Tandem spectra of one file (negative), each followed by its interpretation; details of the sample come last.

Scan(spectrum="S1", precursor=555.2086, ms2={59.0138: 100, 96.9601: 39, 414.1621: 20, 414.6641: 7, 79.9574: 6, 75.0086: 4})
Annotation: Tentative composition C26H35O13-. Confidence 0.58. Energy setting: 27.5.
Peak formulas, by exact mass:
59.0138 = C2H3O2-
75.0086 = C2H3O3-

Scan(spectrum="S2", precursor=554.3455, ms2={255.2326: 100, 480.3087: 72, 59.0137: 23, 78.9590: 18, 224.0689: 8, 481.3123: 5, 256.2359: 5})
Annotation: Likely the lipid LPC 16:0 (C24H50NO7P, [M+CH3COO]-). Confidence 0.76. Energy setting: 27.5.
Peak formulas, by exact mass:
59.0137 = C2H3O2-
78.9590 = O3P-
224.0689 = C7H15NO5P-
255.2326 = C16H31O2-

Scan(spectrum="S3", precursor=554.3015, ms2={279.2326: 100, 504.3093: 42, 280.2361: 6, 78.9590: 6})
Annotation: Likely the lipid LPC 18:2 (C26H50NO7P, [M+Cl]-). Confidence 0.71. Energy setting: 27.5.
Peak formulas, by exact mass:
279.2326 = C18H31O2-

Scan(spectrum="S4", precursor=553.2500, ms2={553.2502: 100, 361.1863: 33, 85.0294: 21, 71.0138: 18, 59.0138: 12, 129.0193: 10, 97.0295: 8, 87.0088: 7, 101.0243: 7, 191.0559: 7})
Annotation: The ion is C24H41O14-. Confidence 0.98. Energy setting: 27.5.
Peak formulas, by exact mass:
59.0138 = C2H3O2-
71.0138 = C3H3O2-
85.0294 = C4H5O2-
87.0088 = C3H3O3-
97.0295 = C5H5O2-
101.0243 = C4H5O3-
129.0193 = C5H5O4-
191.0559 = C7H11O6-
553.2502 = C24H41O14- precursor

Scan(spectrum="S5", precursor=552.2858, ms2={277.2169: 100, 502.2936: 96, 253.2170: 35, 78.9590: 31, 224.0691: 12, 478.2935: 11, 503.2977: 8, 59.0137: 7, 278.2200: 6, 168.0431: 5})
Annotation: Tentative composition C26H48ClNO7P-. Confidence 0.81. Energy setting: 27.5.
Peak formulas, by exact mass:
59.0137 = C2H3O2-
253.2170 = C16H29O2-

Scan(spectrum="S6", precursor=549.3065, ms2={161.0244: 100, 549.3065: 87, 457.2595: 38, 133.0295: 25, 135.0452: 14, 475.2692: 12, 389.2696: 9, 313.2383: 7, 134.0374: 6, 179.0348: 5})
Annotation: Tentative composition C30H45O9-. Confidence 0.74. Energy setting: 27.5.
Peak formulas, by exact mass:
133.0295 = C8H5O2-
135.0452 = C8H7O2-
161.0244 = C9H5O3-
179.0348 = C9H7O4-
313.2383 = C18H33O4-
389.2696 = C24H37O4-
457.2595 = C27H37O6- (C3H8O3 lost)
549.3065 = C30H45O9- precursor

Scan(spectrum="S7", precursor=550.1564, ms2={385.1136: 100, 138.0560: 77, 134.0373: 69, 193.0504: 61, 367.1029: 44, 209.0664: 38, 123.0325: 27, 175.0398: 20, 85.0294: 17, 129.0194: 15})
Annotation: Tentative composition C25H28NO13-. Confidence 0.80. Energy setting: 27.5.
Peak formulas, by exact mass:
85.0294 = C4H5O2-
123.0325 = C6H5NO2-•
129.0194 = C5H5O4-
134.0373 = C8H6O2-•
138.0560 = C7H8NO2-
175.0398 = C10H7O3-
193.0504 = C10H9O4-
209.0664 = C7H13O7-
385.1136 = C17H21O10-

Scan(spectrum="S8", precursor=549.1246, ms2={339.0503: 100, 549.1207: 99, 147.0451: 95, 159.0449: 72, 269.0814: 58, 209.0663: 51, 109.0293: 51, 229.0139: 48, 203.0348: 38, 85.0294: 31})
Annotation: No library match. Formula: undetermined. Fragments with one fitting formula: 109.0293 C6H5O2-, 85.0294 C4H5O2-. Energy setting: 27.5.

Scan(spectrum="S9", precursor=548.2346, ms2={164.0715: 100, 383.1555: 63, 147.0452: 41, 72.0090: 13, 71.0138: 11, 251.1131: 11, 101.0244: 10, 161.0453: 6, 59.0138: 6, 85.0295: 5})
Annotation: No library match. Formula: undetermined. Fragments with one fitting formula: 101.0244 C4H5O3-, 72.0090 C2H2NO2-, 71.0138 C3H3O2-, 59.0138 C2H3O2-. Energy setting: 27.5.

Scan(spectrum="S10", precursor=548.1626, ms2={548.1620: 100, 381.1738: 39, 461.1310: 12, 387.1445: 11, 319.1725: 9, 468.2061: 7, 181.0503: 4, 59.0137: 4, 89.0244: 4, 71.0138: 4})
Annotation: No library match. Formula: undetermined. Losses from the precursor: SO3 to 468.2061. Fragments with one fitting formula: 89.0244 C3H5O3-, 71.0138 C3H3O2-, 59.0137 C2H3O2-. Energy setting: 27.5.

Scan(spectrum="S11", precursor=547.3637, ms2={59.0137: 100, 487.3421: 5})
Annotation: Tentative composition C32H51O7-. Confidence 0.72. Energy setting: 27.5.
Peak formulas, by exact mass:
59.0137 = C2H3O2-

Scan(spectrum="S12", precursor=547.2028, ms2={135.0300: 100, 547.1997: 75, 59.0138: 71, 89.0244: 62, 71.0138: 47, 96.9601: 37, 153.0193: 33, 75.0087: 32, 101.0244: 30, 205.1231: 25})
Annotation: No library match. Formula: undetermined. Fragments with one fitting formula: 101.0244 C4H5O3-, 89.0244 C3H5O3-, 75.0087 C2H3O3-, 71.0138 C3H3O2-, 59.0138 C2H3O2-. Often a marker: 89.0244 (lactate); isomers are possible. Energy setting: 27.5.

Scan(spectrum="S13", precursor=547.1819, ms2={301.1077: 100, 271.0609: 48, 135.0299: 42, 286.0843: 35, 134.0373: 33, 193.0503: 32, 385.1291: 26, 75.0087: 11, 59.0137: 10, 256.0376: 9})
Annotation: Tentative composition C27H31O12-. Confidence 0.80. Energy setting: 27.5.
Peak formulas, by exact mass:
59.0137 = C2H3O2-
75.0087 = C2H3O3-
134.0373 = C8H6O2-•
135.0299 = C4H7O5-
193.0503 = C10H9O4-
271.0609 = C15H11O5-
286.0843 = C16H14O5-•
385.1291 = C21H21O7-

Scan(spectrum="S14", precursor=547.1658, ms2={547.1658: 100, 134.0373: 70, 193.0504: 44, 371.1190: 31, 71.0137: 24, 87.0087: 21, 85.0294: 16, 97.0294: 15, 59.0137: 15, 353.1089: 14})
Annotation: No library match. Tentative formulas, best first: C28H27N4O6S- 0.20. Fragments with one fitting formula: 97.0294 C5H5O2-, 87.0087 C3H3O3-, 85.0294 C4H5O2-, 71.0137 C3H3O2-, 59.0137 C2H3O2-. Energy setting: 27.5.

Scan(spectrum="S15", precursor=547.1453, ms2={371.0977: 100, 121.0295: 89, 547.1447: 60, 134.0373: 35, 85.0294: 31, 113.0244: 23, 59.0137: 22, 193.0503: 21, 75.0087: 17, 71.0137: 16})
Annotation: C26H27O13-; most likely C26H28O13 as [M-H]-. No structure assigned. Confidence 0.98. Energy setting: 27.5.
Peak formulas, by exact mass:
59.0137 = C2H3O2-
71.0137 = C3H3O2-
75.0087 = C2H3O3-
85.0294 = C4H5O2-
113.0244 = C5H5O3-
121.0295 = C7H5O2-
134.0373 = C8H6O2-•
193.0503 = C10H9O4-
547.1447 = C26H27O13- precursor

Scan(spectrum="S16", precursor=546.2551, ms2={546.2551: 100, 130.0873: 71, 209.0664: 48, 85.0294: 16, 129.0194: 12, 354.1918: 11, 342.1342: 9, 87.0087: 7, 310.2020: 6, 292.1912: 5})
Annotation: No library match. Formula: undetermined. Fragments with one fitting formula: 130.0873 C6H12NO2-, 129.0194 C5H5O4-, 87.0087 C3H3O3-, 85.0294 C4H5O2-. Energy setting: 27.5.

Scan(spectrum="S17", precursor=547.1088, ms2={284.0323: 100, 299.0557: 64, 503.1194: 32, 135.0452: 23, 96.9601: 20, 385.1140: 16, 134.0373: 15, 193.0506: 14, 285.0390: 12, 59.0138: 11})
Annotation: C25H23O14-; most likely C25H24O14 as [M-H]-. No structure assigned. Confidence 0.71. Energy setting: 27.5.
Peak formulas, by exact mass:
59.0138 = C2H3O2-
134.0373 = C8H6O2-•
135.0452 = C8H7O2-
193.0506 = C10H9O4-
284.0323 = C15H8O6-•
299.0557 = C16H11O6-
503.1194 = C24H23O12- (CO2 lost)
Candidates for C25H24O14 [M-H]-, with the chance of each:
Chrysoeriol 7-O-(6''-malonyl-glucoside), COc1cc(-c2cc(=O)c3c(O)cc(OC4OC(COC(=O)CC(=O)O)C(O)C(O)C4O)cc3o2)ccc1O: 0.10
COc1c(OC2OC(COC(=O)CC(=O)O)C(O)C(O)C2O)cc2oc(-c3ccc(O)cc3)cc(=O)c2c1O: 0.06
Luteolin 4'-methyl ether 7-(6''-malonylglucoside), COc1ccc(-c2cc(=O)c3c(O)cc(OC4OC(COC(=O)CC(=O)O)C(O)C(O)C4O)cc3o2)cc1O: 0.05
something else: 0.79

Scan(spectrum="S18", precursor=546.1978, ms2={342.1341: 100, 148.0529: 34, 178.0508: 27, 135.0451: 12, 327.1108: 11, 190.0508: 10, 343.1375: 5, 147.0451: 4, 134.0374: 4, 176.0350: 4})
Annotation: C27H32NO11-; most likely C27H33NO11 as [M-H]-. No structure assigned. Energy setting: 27.5.

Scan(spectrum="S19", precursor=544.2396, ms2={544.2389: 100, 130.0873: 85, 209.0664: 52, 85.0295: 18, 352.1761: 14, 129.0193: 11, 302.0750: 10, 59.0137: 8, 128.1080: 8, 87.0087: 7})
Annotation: Tentative composition C25H38NO12-. Confidence 0.86. Energy setting: 27.5.
Peak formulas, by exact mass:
59.0137 = C2H3O2-
85.0295 = C4H5O2-
87.0087 = C3H3O3-
128.1080 = C7H14NO-
129.0193 = C5H5O4-
130.0873 = C6H12NO2-
209.0664 = C7H13O7-
544.2389 = C25H38NO12- precursor

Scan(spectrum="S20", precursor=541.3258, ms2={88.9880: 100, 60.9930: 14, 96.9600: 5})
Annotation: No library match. Tentative formulas, best first: C26H55O5P2S- 0.83. Top candidate: [M-H]- of C26H56O5P2S. Energy setting: 27.5.

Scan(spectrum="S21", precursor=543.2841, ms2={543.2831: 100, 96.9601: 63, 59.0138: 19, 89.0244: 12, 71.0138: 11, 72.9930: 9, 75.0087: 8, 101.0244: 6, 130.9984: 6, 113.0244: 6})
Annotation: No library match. Tentative formulas, best first: C24H47O11S- 0.08. Fragments with one fitting formula: 113.0244 C5H5O3-, 101.0244 C4H5O3-, 89.0244 C3H5O3-, 75.0087 C2H3O3-, 72.9930 C2HO3-, 71.0138 C3H3O2-, 59.0138 C2H3O2-. Often a marker: 89.0244 (lactate); isomers are possible. Energy setting: 27.5.

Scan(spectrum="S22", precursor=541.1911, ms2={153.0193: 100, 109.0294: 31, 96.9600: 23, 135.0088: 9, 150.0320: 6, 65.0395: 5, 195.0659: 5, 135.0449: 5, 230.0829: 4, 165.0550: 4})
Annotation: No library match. Formula: undetermined. Fragments with one fitting formula: 109.0294 C6H5O2-, 65.0395 C5H5-. Energy setting: 27.5.

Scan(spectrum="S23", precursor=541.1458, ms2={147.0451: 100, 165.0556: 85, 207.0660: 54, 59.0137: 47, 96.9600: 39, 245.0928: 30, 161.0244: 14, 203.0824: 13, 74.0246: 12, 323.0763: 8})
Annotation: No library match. Formula: undetermined. Fragments with one fitting formula: 74.0246 C2H4NO2-, 59.0137 C2H3O2-. Energy setting: 27.5.

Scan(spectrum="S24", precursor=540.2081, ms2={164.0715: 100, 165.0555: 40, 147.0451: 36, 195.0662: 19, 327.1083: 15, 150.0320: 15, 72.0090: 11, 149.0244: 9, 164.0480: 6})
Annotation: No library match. Formula: undetermined. Fragments with one fitting formula: 149.0244 C8H5O3-, 72.0090 C2H2NO2-. Energy setting: 27.5.

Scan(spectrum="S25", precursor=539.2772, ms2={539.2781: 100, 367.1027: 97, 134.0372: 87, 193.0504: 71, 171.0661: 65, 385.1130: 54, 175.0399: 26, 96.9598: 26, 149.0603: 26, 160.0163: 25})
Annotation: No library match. Formula: undetermined. Energy setting: 27.5.

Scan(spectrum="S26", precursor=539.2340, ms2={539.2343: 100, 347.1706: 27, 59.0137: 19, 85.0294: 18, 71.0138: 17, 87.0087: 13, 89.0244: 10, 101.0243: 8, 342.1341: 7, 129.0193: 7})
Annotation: C23H39O14-; most likely C23H40O14 as [M-H]-. No structure assigned. Confidence 0.96. Energy setting: 27.5.
Peak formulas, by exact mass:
59.0137 = C2H3O2-
71.0138 = C3H3O2-
85.0294 = C4H5O2-
87.0087 = C3H3O3-
89.0244 = C3H5O3-
101.0243 = C4H5O3-
129.0193 = C5H5O4-
539.2343 = C23H39O14- precursor

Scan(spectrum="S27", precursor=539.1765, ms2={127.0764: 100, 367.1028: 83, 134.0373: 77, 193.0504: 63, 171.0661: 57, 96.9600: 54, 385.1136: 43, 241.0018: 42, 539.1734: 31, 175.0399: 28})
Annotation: C25H31O13-; most likely C25H32O13 as [M-H]-. No structure assigned. Confidence 0.73. Energy setting: 27.5.
Peak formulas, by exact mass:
127.0764 = C7H11O2-
134.0373 = C8H6O2-•
171.0661 = C8H11O4-
175.0399 = C10H7O3-
193.0504 = C10H9O4-
385.1136 = C17H21O10-
539.1734 = C25H31O13- precursor
Candidates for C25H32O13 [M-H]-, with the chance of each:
COc1cc(C=CC(=O)OC2(C)CC(O)C3(O)C=COC(OC4OC(CO)C(O)C(O)C4O)C23)ccc1O: 0.15
COc1cc(C=CC(=O)OC2C3CCOC(OC4OC(CO)C(O)C(O)C4O)C3C3(CO)OC23)ccc1O: 0.07
COc1ccc(C=CC(=O)OC2CC(O)(CO)C3C(OC4OC(CO)C(O)C(O)C4O)OC=CC23)cc1O: 0.06
something else: 0.72

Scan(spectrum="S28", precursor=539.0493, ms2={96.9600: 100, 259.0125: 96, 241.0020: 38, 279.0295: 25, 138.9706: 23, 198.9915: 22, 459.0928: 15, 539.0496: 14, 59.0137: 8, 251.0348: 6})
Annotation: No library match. Formula: undetermined. Losses from the precursor: SO3 to 459.0928. Fragments with one fitting formula: 59.0137 C2H3O2-. Energy setting: 27.5.

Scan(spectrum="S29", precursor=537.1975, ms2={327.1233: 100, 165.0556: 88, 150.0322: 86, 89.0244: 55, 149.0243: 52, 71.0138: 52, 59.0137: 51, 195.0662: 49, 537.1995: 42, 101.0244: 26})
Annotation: The ion is C26H33O12-. Confidence 1.00. Energy setting: 27.5.
Peak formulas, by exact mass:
59.0137 = C2H3O2-
71.0138 = C3H3O2-
89.0244 = C3H5O3-
101.0244 = C4H5O3-
149.0243 = C8H5O3-
150.0322 = C8H6O3-•
165.0556 = C9H9O3-
195.0662 = C10H11O4-
537.1995 = C26H33O12- precursor

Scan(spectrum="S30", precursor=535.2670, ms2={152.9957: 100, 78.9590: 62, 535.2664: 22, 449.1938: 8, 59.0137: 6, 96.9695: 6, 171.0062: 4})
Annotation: C25H44O10P-; most likely C25H45O10P as [M-H]-. No structure assigned. Confidence 0.86. Energy setting: 27.5.
Peak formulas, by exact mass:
59.0137 = C2H3O2-
78.9590 = O3P-
96.9695 = H2O4P-
152.9957 = C3H6O5P-
171.0062 = C3H8O6P-
535.2664 = C25H44O10P- precursor

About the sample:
Species named by the depositors: Bassia scoparia
MS platform: Q Exactive
Project: Reference metabolome of Bassia scoparia, several tissues, redundant spectra removed
